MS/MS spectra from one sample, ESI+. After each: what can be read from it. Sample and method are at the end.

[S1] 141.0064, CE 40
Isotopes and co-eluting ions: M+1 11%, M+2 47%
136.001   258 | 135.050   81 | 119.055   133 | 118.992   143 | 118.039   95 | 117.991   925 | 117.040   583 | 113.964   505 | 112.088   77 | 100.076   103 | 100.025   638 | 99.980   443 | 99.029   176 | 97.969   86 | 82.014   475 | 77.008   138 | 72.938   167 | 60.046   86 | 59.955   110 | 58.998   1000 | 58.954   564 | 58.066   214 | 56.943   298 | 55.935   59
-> Probably not a sample metabolite as such: magnesium adduct ion, MgC4H6N2Cl+. It comes off at 268 s.

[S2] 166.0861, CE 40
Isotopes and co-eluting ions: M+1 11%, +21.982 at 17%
166.086   38 C9H12NO2+ (precursor) | 149.045   10 | 149.023   47 | 143.996   10 | 131.049   30 | 121.102   14 | 121.084   87 | 120.081   1000 C8H10N+ phenylalanine immonium | 107.086   12 | 107.049   20 | 103.054   71 C8H7+ loss of CH5NO2 | 102.970   14 | 102.022   15 | 93.070   16 | 84.960   321 | 84.011   11 | 79.054   19 | 69.070   17
-> Likely Phenylalanine, NC(Cc1ccccc1)C(=O)O (C9H11NO2, [M+H]+). It comes off at 268 s.
Candidates for C9H11NO2 [M+H]+, with the chance of each: Phenylalanine, NC(Cc1ccccc1)C(=O)O: 0.83; something else: 0.17

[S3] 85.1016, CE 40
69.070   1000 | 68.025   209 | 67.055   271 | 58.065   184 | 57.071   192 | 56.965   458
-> By mass alone: 69.070 C5H9+. Formula: undetermined. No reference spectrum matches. The spectrum may be mixed. It comes off at 268 s.

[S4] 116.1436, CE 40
116.143   698 C7H18N+ (precursor) | 93.055   57 | 75.044   97 | 74.097   1000 C4H12N+ loss of C3H6 | 72.045   85 | 71.069   51 | 70.066   894
-> Ion C7H18N+, likely [M+H]+ of C7H17N; structure open. Class: Organonitrogen compounds. It comes off at 268 s.

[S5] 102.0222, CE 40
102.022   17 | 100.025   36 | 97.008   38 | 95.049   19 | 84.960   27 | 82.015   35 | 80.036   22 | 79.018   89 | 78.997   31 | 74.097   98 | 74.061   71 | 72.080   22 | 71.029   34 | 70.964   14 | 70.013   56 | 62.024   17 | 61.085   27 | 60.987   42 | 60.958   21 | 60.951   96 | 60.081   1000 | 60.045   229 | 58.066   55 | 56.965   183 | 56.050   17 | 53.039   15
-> Formula: undetermined. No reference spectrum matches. The spectrum may be mixed. It comes off at 268 s.

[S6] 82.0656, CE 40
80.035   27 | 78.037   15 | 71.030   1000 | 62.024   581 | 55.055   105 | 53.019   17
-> By mass alone: 55.055 C4H7+. Formula: undetermined. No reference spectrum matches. The spectrum may be mixed. It comes off at 268 s.

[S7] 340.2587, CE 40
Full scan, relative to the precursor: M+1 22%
340.259   1000 C18H34N3O3+ (precursor) | 323.249   76 | 322.248   551 C18H32N3O2+ loss of H2O | 304.241   8 | 228.161   15 | 227.175   171 C12H23N2O2+ loss of C6H11NO | 226.191   48 C12H24N3O+ loss of C6H10O2 | 210.167   29 | 209.164   415 C12H21N2O+ loss of C6H13NO2 | 208.184   13 | 132.101   8 | 129.823   6 | 115.094   22 | 115.076   10 | 114.091   410 C6H12NO+ | 113.108   153 C6H13N2+ | 97.085   15 | 97.064   14 | 96.081   373 C6H10N+ | 91.057   9 | 79.055   47 C6H7+ | 73.048   8 | 70.074   8 | 69.070   131 C5H9+ | 55.055   11
-> Likely O=C1CCCCCNC(=O)CCCCCNC(=O)CCCCCN1 (C18H33N3O3, [M+H]+). Class: Lactams. It comes off at 268 s.
Candidates for C18H33N3O3 [M+H]+, with the chance of each: O=C1CCCCCNC(=O)CCCCCNC(=O)CCCCCN1: 0.75; something else: 0.25

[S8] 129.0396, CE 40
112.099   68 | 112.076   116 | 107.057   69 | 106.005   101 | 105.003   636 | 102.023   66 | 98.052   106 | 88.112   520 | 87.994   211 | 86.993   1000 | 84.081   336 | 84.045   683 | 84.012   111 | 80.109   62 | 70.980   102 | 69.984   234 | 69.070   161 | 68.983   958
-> Probably not a sample metabolite as such: magnesium adduct ion, MgC4H9O3+. The spectrum may be mixed. It comes off at 268 s.

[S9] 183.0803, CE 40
183.080   232 C13H11O+ (precursor) | 162.994   22 | 159.970   43 | 142.073   18 | 141.958   84 | 140.056   47 | 134.999   21 | 131.974   35 | 119.987   55 | 119.055   57 | 118.993   21 | 118.035   22 | 117.040   80 | 113.964   307 | 106.037   69 | 105.034   1000 C7H5O+ benzoyl | 101.978   29 | 101.951   17 | 101.024   21 | 100.024   133 | 99.029   31 | 97.969   72 | 95.049   71 C6H7O+ loss of C7H4 | 82.014   105 | 77.039   57 C6H5+ phenyl | 72.938   47 | 58.998   71 | 56.943   80
-> Likely Benzophenone, O=C(c1ccccc1)c1ccccc1 (C13H10O, [M+H]+). Class: Benzene and substituted derivatives. The spectrum may be mixed. It comes off at 268 s.
Candidates for C13H10O [M+H]+, with the chance of each: Benzophenone, O=C(c1ccccc1)c1ccccc1: 0.79; something else: 0.21

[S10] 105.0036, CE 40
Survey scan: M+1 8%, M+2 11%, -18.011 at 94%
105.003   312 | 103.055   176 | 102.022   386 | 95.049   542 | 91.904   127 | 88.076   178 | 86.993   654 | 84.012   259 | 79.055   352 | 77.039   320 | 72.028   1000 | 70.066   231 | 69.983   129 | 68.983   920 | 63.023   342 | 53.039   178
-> Losses from the precursor: H2O to 86.993, 2 H2O to 68.983. Formula: undetermined. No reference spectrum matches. It comes off at 268 s.

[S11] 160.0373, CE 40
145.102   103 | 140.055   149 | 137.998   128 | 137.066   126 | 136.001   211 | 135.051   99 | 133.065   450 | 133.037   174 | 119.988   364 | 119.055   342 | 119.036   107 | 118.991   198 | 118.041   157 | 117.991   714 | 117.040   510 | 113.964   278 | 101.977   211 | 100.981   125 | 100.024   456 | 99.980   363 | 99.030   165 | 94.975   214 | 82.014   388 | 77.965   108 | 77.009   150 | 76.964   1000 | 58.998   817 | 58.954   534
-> Losses from the precursor: C3H6 to 117.991. Formula: undetermined. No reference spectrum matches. The spectrum may be mixed. It comes off at 268 s.

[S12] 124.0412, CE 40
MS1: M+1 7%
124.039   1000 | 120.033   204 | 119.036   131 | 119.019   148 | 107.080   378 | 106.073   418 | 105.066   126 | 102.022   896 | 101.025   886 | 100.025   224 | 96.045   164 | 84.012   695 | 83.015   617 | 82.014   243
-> By mass alone: 96.045 C5H6NO+. Formula: undetermined. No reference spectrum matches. It comes off at 268 s.

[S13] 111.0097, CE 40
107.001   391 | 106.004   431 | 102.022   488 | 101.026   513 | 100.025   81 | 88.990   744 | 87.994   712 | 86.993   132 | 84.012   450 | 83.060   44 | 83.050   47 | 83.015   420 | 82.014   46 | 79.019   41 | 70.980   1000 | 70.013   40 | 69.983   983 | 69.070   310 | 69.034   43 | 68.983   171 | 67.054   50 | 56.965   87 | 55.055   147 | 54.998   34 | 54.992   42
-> Losses from the precursor: CO to 83.015. Formula: undetermined. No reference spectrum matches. The spectrum may be mixed. It comes off at 268 s.

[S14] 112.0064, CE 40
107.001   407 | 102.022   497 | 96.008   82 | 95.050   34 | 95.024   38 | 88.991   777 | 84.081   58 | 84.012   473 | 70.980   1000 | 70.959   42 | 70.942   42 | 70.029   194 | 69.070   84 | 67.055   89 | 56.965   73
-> Probably not a sample metabolite as such: calcium adduct ion, CaC3H6NO+. It comes off at 269 s.

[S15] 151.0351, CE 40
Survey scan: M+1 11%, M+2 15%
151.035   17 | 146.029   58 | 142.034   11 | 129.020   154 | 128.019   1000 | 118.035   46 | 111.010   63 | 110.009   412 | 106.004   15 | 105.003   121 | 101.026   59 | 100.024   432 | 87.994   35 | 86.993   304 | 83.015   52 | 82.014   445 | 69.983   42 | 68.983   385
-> Probably not a sample metabolite as such: magnesium adduct ion, MgC5H7N2O2+. It comes off at 269 s.

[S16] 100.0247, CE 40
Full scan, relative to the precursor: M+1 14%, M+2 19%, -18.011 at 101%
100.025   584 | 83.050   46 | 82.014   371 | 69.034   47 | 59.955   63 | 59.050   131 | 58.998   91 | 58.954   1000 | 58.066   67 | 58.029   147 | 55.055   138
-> Losses from the precursor: H2O to 82.014. Formula: undetermined. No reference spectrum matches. It comes off at 269 s.

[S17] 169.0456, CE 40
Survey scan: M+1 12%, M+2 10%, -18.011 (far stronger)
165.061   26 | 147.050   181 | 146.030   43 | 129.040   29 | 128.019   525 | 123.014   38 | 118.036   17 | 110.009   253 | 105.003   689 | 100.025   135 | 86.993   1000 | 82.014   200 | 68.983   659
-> Probably not a sample metabolite as such: magnesium adduct ion, MgC5H9N2O3+. It comes off at 269 s.

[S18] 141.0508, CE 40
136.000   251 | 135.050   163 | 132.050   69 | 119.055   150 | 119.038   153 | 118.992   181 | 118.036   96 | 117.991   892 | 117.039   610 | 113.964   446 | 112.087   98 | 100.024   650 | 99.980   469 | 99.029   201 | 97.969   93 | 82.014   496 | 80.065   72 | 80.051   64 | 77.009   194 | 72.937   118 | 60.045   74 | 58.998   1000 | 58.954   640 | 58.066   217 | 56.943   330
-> Probably not a sample metabolite as such: magnesium adduct ion, MgC4H9N2O2+. The spectrum may be mixed. It comes off at 269 s.

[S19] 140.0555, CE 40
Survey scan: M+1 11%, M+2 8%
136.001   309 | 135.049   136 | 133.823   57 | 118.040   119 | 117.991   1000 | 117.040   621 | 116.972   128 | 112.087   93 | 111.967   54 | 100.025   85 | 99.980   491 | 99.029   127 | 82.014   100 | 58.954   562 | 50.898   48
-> Probably not a sample metabolite as such: magnesium adduct ion, MgC5H10NO2+. It comes off at 269 s.

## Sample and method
Organism or sample type: Homo sapiens
Instrument: Thermo Q Exactive HF-X Orbitrap
Genotype: ESRP1 knockdown (shRNA)
Material: gastric cancer cells
Method: positive ion mode
Strain: SNU-668 Erastin-resistant
Sample: treatment: Knockout; sample source: siESRP1_2
Title: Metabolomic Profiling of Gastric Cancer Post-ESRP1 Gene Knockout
